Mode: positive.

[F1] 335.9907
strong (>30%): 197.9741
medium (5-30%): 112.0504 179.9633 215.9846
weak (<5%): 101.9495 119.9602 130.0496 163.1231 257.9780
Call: Likely inorganic or metal-containing ion. Confidence 0.80. RT = 74 s

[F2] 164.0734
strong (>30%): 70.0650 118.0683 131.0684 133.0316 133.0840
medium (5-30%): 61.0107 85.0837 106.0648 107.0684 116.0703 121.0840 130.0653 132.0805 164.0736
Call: Ion formula C6H14NO2S+; adduct and structure open. RT = 75 s

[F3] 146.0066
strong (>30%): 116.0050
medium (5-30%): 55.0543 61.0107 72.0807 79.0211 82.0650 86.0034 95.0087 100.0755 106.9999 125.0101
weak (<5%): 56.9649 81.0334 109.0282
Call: Not annotated. RT = 76 s

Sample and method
Species: Nicotiana benthamiana
Mass spectrometer: Q Exactive
Preparation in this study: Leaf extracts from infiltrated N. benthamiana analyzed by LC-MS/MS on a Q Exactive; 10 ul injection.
Genotype: expressing PmSPS1, PmSPS2 and PmOMT4
Material: leaf
Treatment: cinnamic acid-d6 injection
Data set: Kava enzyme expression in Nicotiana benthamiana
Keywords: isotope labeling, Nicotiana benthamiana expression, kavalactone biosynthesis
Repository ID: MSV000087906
